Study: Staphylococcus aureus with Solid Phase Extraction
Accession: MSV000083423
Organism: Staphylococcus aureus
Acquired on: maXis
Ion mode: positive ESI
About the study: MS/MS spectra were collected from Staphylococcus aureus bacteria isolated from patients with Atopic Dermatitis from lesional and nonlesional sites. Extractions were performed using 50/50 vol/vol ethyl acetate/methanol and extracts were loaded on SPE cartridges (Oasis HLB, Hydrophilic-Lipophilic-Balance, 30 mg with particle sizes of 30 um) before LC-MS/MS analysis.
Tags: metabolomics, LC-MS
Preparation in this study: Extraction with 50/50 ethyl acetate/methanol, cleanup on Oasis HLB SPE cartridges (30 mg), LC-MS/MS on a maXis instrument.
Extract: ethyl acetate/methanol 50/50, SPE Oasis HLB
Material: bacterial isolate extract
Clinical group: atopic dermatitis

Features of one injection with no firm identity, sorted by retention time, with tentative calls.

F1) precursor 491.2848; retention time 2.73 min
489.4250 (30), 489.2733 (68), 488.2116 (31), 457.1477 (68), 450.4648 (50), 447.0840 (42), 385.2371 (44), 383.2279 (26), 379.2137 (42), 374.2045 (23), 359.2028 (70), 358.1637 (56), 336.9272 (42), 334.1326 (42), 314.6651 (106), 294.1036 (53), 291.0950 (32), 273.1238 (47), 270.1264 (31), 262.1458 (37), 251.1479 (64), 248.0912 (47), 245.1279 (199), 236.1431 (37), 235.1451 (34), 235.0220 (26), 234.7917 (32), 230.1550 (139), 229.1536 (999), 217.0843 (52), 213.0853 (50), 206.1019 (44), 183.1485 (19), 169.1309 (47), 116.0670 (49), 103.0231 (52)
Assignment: Likely formula C25H38N4O6 ([M+H]+, ion C25H39N4O6+). A better scan would help confirm this. (p = 0.92).
Peak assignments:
  206.1019: C8H16NO5+
  213.0853: C9H13N2O4+
  217.0843: C13H13O3+
  229.1536: C11H21N2O3+
  245.1279: C14H17N2O2+
  248.0912: C13H14NO4+
  273.1238: C15H17N2O3+
  358.1637: C20H24NO5+
Chance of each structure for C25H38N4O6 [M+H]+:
  tyrosyl-l-valyl-l-prolyl-l-leucine, CC(C)CC(NC(=O)C1CCCN1C(=O)C(NC(=O)C(N)Cc1ccc(O)cc1)C(C)C)C(=O)O (0.25)
  CCC(C)C(NC(=O)C1CCCN1C(=O)C(NC(=O)C(N)Cc1ccc(O)cc1)C(C)C)C(=O)O (in silico) (0.06)
  none of these (0.69)

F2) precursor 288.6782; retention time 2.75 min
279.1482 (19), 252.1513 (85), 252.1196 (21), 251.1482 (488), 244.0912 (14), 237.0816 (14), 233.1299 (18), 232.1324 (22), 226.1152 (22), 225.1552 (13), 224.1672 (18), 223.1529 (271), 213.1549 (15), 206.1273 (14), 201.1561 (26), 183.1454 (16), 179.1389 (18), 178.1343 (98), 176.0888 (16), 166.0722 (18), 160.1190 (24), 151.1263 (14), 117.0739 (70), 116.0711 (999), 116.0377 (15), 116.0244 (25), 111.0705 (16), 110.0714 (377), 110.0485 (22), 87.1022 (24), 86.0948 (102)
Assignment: Low-mass fragments fit 86.0948 C5H12N+. No confident formula. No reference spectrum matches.

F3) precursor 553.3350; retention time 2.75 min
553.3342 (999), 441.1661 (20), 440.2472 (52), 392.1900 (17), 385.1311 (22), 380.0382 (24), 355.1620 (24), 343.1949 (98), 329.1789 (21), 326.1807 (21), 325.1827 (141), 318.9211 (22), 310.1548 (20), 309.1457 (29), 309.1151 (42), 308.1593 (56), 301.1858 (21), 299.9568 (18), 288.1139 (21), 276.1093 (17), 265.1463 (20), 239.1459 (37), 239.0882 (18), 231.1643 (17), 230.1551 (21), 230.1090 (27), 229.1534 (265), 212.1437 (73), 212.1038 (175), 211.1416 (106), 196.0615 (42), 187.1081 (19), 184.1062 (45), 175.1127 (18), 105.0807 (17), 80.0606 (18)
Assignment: Likely formula C26H44N6O7 ([M+H]+, ion C26H45N6O7+). A better scan would help confirm this. (p = 0.88).
Peak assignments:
  175.1127: C12H15O+
  184.1062: C8H14N3O2+
  187.1081: C8H15N2O3+
  212.1437: C15H18N+
  229.1534: C11H21N2O3+
  265.1463: C16H17N4+
  288.1139: C18H14N3O+
  301.1858: C13H25N4O4+
  308.1593: C15H22N3O4+
  309.1457: C15H21N2O5+
  326.1807: C14H24N5O4+
  355.1620: C15H23N4O6+
  392.1900: C18H26N5O5+
  440.2472: C20H34N5O6+
  553.3342: precursor

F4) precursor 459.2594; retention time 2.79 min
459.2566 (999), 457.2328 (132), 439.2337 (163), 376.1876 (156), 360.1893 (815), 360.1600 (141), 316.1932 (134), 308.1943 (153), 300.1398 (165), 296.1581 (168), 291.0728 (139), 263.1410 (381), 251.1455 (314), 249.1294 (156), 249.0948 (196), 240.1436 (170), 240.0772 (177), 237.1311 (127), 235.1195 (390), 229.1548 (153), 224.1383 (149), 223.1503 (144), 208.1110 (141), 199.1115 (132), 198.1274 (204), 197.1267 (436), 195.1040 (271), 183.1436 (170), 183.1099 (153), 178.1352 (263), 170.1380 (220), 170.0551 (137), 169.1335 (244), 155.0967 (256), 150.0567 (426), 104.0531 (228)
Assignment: Likely formula C24H34N4O5 ([M+H]+, ion C24H35N4O5+). Likely class: Polypeptides. A better scan would help confirm this. (p = 0.90).
Peak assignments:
  169.1335: C9H17N2O+
  170.0551: C6H8N3O3+
  183.1099: C4H15N4O4+
  197.1267: C10H17N2O2+
  199.1115: C14H15O+
  208.1110: C15H14N+
  224.1383: C11H18N3O2+
  229.1548: C11H21N2O3+
  249.0948: C11H13N4O3+
  291.0728: C12H11N4O5+
  296.1581: C14H22N3O4+
  300.1398: C21H18NO+
  308.1943: C16H26N3O3+
  360.1893: C19H26N3O4+
  459.2566: precursor
Chance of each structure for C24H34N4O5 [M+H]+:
  CC(C)C(N)C(=O)N1CCCC1C(=O)N1CCCC1C(=O)NC(Cc1ccccc1)C(=O)O (in silico) (0.21)
  none of these (0.79)

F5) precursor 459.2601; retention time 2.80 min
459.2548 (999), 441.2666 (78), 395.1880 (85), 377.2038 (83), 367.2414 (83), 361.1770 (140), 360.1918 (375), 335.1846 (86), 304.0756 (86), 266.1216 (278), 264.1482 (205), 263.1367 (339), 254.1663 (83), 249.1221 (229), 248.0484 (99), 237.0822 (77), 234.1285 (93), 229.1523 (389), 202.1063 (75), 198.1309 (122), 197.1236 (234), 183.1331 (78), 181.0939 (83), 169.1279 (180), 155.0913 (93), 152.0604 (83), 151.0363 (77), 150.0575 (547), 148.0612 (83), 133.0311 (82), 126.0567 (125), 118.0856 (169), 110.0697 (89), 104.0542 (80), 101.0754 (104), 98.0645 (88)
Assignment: Likely formula C24H34N4O5 ([M+H]+, ion C24H35N4O5+). Likely class: Polypeptides. A better scan would help confirm this. (p = 0.87).
Peak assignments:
  110.0697: C5H8N3+
  118.0856: C5H12NO2+
  148.0612: C5H10NO4+
  155.0913: C6H11N4O+
  197.1236: C5H17N4O4+
  202.1063: C9H16NO4+
  229.1523: C11H21N2O3+
  234.1285: C17H16N+
  249.1221: C13H17N2O3+
  254.1663: C16H20N3+
  264.1482: C17H18N3+
  335.1846: C19H27O5+
  360.1918: C19H26N3O4+
  377.2038: C20H29N2O5+
  459.2548: precursor
Chance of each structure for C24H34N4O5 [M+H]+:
  CC(C)C(N)C(=O)N1CCCC1C(=O)N1CCCC1C(=O)NC(Cc1ccccc1)C(=O)O (in silico) (0.19)
  none of these (0.81)

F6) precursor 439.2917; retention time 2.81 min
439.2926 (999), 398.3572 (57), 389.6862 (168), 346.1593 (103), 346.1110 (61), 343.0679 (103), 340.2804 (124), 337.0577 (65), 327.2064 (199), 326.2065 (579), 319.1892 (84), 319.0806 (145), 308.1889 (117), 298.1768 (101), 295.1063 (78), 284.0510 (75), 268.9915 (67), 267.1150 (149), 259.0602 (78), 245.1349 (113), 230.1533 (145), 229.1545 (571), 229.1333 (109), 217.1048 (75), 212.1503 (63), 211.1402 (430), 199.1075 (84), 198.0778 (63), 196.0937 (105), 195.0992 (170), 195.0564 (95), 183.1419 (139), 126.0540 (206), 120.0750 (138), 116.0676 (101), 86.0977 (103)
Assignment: Likely formula C22H38N4O5 ([M+H]+, ion C22H39N4O5+). Likely class: Polypeptides. A better scan would help confirm this. (p = 0.91).
Peak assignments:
  86.0977: C5H12N+
  120.0750: C3H10N3O2+
  126.0540: C6H8NO2+
  195.0564: C12H7N2O+
  196.0937: C5H14N3O5+
  199.1075: C9H15N2O3+
  211.1402: C6H19N4O4+
  229.1333: C14H17N2O+
  229.1545: C11H21N2O3+
  230.1533: C15H20NO+
  245.1349: C12H21O5+
  319.1892: C19H27O4+
  327.2064: C20H27N2O2+
  340.2804: C20H38NO3+
  439.2926: precursor

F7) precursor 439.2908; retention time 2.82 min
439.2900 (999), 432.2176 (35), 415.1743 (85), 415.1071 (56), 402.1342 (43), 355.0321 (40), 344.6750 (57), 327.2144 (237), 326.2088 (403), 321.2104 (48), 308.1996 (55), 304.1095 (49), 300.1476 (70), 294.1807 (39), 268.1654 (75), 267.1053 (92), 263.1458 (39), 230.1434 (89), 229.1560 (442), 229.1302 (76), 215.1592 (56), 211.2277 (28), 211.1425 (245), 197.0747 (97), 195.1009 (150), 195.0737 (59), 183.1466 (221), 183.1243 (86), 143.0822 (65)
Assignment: Likely formula C22H38N4O5 ([M+H]+, ion C22H39N4O5+). Likely class: Polypeptides. A better scan would help confirm this. (p = 0.93).
Peak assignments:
  143.0822: C6H11N2O2+
  183.1243: C8H15N4O+
  183.1466: C10H19N2O+
  195.1009: C11H15O3+
  211.1425: C11H19N2O2+
  267.1053: C11H15N4O4+
  268.1654: C13H22N3O3+
  294.1807: C15H24N3O3+
  308.1996: C21H26NO+
  321.2104: C13H29N4O5+
  439.2900: precursor

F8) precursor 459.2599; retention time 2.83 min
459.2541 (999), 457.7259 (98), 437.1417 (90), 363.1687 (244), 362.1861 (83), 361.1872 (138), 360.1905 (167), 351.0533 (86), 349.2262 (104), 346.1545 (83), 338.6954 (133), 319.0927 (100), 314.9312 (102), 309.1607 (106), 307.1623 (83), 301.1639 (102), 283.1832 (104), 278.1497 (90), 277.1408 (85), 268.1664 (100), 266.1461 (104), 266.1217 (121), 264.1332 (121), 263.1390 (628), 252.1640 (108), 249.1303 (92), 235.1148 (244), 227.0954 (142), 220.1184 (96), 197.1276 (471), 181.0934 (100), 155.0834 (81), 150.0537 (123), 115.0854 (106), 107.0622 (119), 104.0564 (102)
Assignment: Likely formula C24H34N4O5 ([M+H]+, ion C24H35N4O5+). Likely class: Polypeptides. A better scan would help confirm this. (p = 0.89).
Peak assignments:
  115.0854: C5H11N2O+
  150.0537: C8H8NO2+
  155.0834: C12H11+
  181.0934: C4H13N4O4+
  197.1276: C10H17N2O2+
  220.1184: C9H18NO5+
  264.1332: C13H18N3O3+
  266.1461: C13H20N3O3+
  277.1408: C16H21O4+
  301.1639: C16H21N4O2+
  307.1623: C16H23N2O4+
  309.1607: C19H21N2O2+
  346.1545: C21H20N3O2+
  349.2262: C23H29N2O+
  360.1905: C19H26N3O4+
  362.1861: C22H24N3O2+
  459.2541: precursor
Chance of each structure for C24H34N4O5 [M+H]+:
  CC(C)C(N)C(=O)N1CCCC1C(=O)N1CCCC1C(=O)NC(Cc1ccccc1)C(=O)O (in silico) (0.19)
  none of these (0.81)

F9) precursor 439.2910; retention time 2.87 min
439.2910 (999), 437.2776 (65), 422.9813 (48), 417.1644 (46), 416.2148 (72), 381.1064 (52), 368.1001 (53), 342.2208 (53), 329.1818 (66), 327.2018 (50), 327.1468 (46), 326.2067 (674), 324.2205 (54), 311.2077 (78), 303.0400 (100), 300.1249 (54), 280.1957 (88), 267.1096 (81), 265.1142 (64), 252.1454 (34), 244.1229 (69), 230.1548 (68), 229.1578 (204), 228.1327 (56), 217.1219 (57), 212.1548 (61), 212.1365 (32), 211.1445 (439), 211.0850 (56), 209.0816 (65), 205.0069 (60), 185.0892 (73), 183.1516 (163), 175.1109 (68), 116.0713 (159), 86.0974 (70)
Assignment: Tentative composition C22H39N4O5+. (p = 0.58).
Peak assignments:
  86.0974: C5H12N+
  116.0713: C5H10NO2+
  175.1109: C12H15O+
  211.0850: C13H11N2O+
  211.1445: C11H19N2O2+
  212.1365: C10H18N3O2+
  217.1219: C14H17O2+
  228.1327: C10H18N3O3+
  229.1578: C16H21O+
  230.1548: C15H20NO+
  267.1096: C11H15N4O4+
  439.2910: precursor

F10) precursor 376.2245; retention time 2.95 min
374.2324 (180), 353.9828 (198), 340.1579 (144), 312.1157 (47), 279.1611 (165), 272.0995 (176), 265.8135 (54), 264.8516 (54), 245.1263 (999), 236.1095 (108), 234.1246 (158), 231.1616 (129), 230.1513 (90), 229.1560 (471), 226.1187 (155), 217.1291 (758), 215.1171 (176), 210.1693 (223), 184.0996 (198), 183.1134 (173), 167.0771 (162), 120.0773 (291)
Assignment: Tentative formulas, best first: C18H35NO5P+ (score 0.31, explains 71%). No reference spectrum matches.

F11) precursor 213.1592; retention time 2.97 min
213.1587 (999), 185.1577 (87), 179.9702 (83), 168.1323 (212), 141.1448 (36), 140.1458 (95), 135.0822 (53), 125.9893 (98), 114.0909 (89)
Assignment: Tentative composition C11H21N2O2+.

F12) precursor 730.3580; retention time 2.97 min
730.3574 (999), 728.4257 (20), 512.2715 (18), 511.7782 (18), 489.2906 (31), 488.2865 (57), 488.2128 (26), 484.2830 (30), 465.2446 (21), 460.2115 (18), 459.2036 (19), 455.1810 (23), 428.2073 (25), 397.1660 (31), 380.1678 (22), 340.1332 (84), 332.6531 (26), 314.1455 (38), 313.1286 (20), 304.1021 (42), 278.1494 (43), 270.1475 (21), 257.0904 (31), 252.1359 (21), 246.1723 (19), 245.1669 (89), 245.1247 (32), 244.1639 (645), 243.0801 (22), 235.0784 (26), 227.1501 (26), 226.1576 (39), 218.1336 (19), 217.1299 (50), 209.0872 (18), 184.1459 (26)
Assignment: Likely formula C35H51N7O8S ([M+H]+, ion C35H52N7O8S+). (p = 0.90).
Peak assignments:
  217.1299: C8H17N4O3+
  226.1576: C16H20N+
  227.1501: C10H19N4O2+
  244.1639: C11H22N3O3+
  730.3574: precursor
Chance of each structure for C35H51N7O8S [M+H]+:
  CSCCC(NC(=O)C1CCC(=O)N1)C(=O)N1CCCC1C(=O)NC(Cc1ccccc1)C(=O)N1CCCC1C(=O)NC(CCCCN)C(=O)O (in silico) (0.23)
  none of these (0.77)

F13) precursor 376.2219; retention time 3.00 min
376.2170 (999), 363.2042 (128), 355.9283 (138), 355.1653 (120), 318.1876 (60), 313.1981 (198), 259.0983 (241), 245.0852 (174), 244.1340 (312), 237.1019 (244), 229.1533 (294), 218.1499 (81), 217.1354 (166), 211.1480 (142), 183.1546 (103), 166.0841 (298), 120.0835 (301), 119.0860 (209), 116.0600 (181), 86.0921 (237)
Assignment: Likely formula C20H29N3O4 ([M+H]+, ion C20H30N3O4+). A better scan would help confirm this. (p = 0.80).
Peak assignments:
  119.0860: C9H11+
  166.0841: C9H12NO2+
  211.1480: C16H19+
  218.1499: C9H20N3O3+
  229.1533: C11H21N2O3+
  244.1340: C15H18NO2+
  259.0983: C15H15O4+
Chance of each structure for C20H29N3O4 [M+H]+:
  Phe-Pro-Ile, CCC(C)C(NC(=O)C1CCCN1C(=O)C(N)Cc1ccccc1)C(=O)O (0.11)
  Pro-Phe-Ile, CCC(C)C(NC(=O)C(Cc1ccccc1)NC(=O)C1CCCN1)C(=O)O (0.04)
  none of these (0.85)

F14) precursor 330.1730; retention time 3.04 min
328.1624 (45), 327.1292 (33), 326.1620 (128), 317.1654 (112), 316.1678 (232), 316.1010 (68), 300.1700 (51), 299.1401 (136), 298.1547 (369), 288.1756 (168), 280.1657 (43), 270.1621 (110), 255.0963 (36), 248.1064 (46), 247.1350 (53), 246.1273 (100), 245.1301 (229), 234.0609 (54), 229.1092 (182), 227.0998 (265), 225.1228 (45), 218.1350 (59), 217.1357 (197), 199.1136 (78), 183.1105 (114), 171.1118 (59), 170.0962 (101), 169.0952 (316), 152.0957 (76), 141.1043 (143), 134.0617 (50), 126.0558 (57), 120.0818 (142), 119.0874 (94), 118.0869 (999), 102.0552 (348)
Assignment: Low-mass fragments fit 118.0869 C5H12NO2+, 102.0552 C4H8NO2+. No confident formula. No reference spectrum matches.

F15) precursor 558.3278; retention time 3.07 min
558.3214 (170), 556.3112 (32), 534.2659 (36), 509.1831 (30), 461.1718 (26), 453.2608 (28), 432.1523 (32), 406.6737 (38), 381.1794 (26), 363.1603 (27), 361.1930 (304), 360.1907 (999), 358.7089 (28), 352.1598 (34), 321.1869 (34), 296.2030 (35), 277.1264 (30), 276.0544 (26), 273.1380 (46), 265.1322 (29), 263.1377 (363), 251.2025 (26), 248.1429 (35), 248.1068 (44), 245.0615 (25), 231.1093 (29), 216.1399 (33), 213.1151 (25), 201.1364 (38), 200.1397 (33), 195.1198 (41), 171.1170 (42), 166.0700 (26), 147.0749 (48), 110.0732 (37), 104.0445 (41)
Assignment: [M+H]+ of C29H43N5O6; probably CC(C)C(N)C(=O)NC(C(=O)N1CCCC1C(=O)N1CCCC1C(=O)NC(Cc1ccccc1)C(=O)O)C(C)C or a near isomer. Likely class: Polypeptides. A better scan would help confirm this. (p = 0.73).
Peak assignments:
  147.0749: C5H11N2O3+
  171.1170: C13H15+
  248.1068: C17H14NO+
  263.1377: C14H19N2O3+
  273.1380: C19H17N2+
  360.1907: C19H26N3O4+
  558.3214: precursor
Chance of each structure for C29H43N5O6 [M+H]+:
  CC(C)C(N)C(=O)NC(C(=O)N1CCCC1C(=O)N1CCCC1C(=O)NC(Cc1ccccc1)C(=O)O)C(C)C (0.73)
  none of these (0.27)

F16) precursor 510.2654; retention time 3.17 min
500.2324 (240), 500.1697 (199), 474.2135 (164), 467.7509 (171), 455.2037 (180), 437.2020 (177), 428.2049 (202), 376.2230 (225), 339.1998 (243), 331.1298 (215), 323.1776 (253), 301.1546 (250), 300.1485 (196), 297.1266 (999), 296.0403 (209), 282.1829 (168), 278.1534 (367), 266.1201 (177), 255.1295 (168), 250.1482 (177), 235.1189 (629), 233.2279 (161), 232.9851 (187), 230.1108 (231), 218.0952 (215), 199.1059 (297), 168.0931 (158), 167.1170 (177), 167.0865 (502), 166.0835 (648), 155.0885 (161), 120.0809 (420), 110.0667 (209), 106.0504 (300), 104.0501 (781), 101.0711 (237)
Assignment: Low-mass fragments fit 120.0809 C8H10N+, 101.0711 C4H9N2O+. Often a marker: 120.0809 (phenylalanine immonium); isomers are possible. No confident formula. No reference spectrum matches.
